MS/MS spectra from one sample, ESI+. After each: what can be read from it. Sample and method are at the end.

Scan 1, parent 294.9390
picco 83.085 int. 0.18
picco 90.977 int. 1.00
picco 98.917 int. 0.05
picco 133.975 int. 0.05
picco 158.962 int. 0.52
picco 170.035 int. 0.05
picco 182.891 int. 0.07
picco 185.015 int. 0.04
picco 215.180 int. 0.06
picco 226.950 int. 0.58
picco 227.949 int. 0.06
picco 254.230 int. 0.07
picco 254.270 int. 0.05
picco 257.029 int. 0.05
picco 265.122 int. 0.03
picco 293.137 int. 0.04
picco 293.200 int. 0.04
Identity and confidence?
Likely salt cluster ion: C4O4F6Na3+. It comes off at 14.1 min.

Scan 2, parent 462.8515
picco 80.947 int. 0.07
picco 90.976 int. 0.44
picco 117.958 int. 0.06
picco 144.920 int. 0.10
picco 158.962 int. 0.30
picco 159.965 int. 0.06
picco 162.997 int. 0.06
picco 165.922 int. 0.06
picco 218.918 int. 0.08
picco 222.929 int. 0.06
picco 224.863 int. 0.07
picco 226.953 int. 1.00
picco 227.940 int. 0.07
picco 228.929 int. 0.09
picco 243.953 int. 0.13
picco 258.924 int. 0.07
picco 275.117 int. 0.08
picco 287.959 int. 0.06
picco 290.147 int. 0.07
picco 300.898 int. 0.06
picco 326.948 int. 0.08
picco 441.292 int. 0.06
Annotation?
Reads as inorganic or metal-containing ion. A better scan would help confirm this. It comes off at 14.1 min.

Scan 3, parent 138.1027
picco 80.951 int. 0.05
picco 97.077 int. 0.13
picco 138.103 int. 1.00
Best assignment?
Ion formula C7H12N3+; adduct and structure open. A better scan would help confirm this. It comes off at 14.1 min.
Peak assignments: 138.103: precursor | 97.077: C5H9N2+ (C2H3N lost)

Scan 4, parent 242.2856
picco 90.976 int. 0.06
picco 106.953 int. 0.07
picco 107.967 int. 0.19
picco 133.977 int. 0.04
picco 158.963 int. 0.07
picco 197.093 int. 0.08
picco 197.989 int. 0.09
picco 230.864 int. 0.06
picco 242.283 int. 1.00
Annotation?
Best ion formula, uncertain: C16H36N+. A better scan would help confirm this. It comes off at 14.1 min.

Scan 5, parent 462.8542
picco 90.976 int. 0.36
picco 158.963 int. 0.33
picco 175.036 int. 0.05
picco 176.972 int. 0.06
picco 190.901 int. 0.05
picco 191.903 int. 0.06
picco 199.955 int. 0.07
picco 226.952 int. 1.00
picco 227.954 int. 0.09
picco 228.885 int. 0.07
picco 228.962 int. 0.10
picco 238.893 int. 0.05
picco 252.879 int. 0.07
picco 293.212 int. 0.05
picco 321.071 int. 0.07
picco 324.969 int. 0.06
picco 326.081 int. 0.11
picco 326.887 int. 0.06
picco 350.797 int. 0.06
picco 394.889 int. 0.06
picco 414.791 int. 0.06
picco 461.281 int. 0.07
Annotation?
Reads as inorganic or metal-containing ion. A better scan would help confirm this. It comes off at 14.1 min.

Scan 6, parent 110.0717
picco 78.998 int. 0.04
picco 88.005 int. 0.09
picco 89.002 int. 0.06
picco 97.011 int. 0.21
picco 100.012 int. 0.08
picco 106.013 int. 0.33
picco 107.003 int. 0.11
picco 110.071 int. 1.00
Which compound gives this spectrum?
Ion formula C5H8N3+; adduct and structure open. A better scan would help confirm this. It comes off at 14.2 min.

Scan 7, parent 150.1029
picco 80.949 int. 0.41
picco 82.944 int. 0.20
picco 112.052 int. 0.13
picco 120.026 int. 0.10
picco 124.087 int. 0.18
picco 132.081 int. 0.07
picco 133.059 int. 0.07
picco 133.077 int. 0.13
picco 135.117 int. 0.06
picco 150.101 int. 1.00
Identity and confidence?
Best ion formula, uncertain: C8H12N3+. A better scan would help confirm this. It comes off at 14.2 min.

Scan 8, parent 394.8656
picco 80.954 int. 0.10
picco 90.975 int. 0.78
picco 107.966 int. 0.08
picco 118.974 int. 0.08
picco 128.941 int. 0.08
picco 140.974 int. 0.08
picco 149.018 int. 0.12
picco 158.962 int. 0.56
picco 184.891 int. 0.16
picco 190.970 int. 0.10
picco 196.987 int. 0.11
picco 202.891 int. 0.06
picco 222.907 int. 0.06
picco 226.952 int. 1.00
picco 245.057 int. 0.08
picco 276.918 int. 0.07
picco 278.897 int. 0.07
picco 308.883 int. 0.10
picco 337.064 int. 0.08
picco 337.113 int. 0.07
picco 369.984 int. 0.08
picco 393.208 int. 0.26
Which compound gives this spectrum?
Reads as inorganic or metal-containing ion. It comes off at 14.2 min.

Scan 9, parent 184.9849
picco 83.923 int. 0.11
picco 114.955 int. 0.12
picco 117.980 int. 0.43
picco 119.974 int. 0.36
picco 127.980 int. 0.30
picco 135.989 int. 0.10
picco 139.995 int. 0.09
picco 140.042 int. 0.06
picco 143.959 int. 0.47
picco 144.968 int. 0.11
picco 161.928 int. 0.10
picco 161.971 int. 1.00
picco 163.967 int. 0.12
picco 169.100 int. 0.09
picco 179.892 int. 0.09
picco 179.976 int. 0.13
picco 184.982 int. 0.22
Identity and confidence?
Reads as inorganic or metal-containing ion. It comes off at 14.2 min.

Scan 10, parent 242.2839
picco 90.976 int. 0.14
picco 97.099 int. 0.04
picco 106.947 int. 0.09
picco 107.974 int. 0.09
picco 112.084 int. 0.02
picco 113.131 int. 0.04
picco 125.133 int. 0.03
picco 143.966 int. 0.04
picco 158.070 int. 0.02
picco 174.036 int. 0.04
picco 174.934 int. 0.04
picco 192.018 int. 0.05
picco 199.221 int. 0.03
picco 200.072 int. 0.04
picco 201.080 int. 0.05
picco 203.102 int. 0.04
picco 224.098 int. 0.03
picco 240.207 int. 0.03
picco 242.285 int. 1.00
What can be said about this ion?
Best ion formula, uncertain: C16H36N+. A better scan would help confirm this. It comes off at 14.2 min.

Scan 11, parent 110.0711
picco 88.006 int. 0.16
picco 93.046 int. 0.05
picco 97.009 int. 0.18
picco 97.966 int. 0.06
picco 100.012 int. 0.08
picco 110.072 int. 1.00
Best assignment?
Likely formula C5H7N3 ([M+H]+, ion C5H8N3+). It comes off at 14.2 min.

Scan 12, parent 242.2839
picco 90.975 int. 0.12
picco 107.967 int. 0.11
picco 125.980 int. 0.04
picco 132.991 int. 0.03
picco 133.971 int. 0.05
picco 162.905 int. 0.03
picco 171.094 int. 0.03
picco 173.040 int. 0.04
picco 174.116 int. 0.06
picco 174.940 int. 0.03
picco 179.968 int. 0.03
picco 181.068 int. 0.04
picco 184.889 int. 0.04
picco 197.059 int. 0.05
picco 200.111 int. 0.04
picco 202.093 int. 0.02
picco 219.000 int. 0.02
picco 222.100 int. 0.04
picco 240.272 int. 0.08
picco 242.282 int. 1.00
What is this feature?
Best ion formula, uncertain: C16H36N+. It comes off at 14.2 min.

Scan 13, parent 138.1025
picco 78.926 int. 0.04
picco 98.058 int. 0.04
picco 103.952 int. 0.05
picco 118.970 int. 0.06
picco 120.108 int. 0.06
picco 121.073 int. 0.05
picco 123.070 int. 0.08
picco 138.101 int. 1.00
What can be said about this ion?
Best ion formula, uncertain: C7H12N3+. It comes off at 14.2 min.

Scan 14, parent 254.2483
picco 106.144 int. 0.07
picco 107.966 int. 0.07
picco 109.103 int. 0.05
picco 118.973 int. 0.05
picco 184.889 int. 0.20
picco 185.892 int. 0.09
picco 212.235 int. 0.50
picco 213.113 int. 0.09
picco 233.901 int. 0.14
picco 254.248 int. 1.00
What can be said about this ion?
Best ion formula, uncertain: C16H32NO+. It comes off at 14.2 min.

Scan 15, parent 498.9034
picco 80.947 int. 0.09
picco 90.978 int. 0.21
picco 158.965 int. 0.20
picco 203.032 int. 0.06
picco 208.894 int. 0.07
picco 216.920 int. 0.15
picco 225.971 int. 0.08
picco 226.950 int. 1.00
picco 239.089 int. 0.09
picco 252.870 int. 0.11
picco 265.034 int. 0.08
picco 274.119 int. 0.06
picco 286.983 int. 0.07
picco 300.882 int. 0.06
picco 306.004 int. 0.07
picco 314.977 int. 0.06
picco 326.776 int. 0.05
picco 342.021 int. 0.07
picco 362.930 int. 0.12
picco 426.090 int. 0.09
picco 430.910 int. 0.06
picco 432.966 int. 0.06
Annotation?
Reads as inorganic or metal-containing ion. A better scan would help confirm this. It comes off at 14.2 min.

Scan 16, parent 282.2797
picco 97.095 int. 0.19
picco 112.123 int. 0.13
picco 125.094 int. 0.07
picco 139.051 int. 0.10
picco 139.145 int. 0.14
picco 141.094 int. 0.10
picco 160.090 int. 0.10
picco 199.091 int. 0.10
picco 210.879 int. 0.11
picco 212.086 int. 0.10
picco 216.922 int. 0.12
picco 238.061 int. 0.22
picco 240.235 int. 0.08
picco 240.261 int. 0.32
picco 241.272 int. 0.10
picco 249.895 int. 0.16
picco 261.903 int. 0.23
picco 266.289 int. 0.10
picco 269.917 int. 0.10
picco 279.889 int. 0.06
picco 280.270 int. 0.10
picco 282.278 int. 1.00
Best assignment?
Best ion formula, uncertain: C18H36NO+. A better scan would help confirm this. Some main peaks are unassigned, so the spectrum may be mixed. It comes off at 14.2 min.

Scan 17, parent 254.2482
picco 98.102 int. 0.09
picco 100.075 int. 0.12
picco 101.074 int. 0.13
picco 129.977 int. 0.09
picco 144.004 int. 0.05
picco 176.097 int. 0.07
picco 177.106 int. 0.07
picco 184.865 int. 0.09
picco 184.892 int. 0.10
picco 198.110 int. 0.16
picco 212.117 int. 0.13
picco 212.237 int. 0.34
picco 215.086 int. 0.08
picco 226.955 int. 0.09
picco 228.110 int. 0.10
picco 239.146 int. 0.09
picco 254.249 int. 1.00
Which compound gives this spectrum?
Best ion formula, uncertain: C16H32NO+. A better scan would help confirm this. It comes off at 14.2 min.

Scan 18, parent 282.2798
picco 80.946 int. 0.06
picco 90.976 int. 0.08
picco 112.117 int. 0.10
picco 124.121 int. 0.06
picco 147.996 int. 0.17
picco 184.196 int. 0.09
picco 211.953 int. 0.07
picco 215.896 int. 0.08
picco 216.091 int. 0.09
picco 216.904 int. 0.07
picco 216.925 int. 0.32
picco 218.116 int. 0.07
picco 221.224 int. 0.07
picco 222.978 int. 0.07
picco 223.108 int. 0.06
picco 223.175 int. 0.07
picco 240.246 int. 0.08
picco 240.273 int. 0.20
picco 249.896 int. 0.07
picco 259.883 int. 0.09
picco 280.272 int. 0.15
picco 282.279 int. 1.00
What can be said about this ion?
Ion formula C18H36NO+; adduct and structure open. A better scan would help confirm this. It comes off at 14.3 min.

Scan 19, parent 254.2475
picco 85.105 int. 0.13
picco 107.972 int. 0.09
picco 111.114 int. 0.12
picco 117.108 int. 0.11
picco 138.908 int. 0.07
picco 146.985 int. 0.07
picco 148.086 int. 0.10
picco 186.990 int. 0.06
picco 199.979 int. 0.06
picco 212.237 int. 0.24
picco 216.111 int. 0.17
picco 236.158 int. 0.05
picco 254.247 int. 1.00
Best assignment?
Best ion formula, uncertain: C16H32NO+. It comes off at 14.3 min.

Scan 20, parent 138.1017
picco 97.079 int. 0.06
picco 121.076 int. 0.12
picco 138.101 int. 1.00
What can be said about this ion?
Likely formula C7H11N3 ([M+H]+, ion C7H12N3+). A better scan would help confirm this. It comes off at 14.3 min.
Peak assignments: 138.101: precursor | 121.076: C7H9N2+ (NH3 lost)
Structure candidates for C7H11N3 [M+H]+, most likely first: 6-ethyl-2-methylpyrimidin-4-amine, CCc1cc(N)nc(C)n1 0.06 | 5-ethyl-1-methylpyrimidin-2-imine, CCc1cnc(=N)n(C)c1 0.03 | 5-ethenyl-N,2-dimethyl-1H-imidazol-4-amine, C=Cc1[nH]c(C)nc1NC 0.03 | none of these 0.88

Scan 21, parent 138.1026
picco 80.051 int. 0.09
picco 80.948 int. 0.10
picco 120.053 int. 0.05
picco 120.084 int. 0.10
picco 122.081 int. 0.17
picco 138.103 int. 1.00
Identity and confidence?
Likely formula C7H11N3 ([M+H]+, ion C7H12N3+). It comes off at 14.4 min.

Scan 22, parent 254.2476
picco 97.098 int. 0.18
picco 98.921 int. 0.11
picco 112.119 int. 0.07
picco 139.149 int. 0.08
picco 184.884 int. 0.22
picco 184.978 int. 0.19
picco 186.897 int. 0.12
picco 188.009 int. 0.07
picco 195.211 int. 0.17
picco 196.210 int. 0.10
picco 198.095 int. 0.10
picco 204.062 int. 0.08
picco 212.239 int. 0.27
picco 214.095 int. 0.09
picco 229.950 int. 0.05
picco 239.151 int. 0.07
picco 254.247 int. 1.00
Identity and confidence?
Best ion formula, uncertain: C16H32NO+. It comes off at 14.4 min.

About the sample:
Organism: Citrus sinensis
Acquired on: maXis 4G
Preparation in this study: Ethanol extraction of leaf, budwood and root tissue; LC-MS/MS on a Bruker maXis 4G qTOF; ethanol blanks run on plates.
This injection: disease rating: 1; material: Roots; setting: orchard grove; health: Survivor; extract: ethanol; genotype: rootstock Swingle; strain: Hamlin scion
Dataset: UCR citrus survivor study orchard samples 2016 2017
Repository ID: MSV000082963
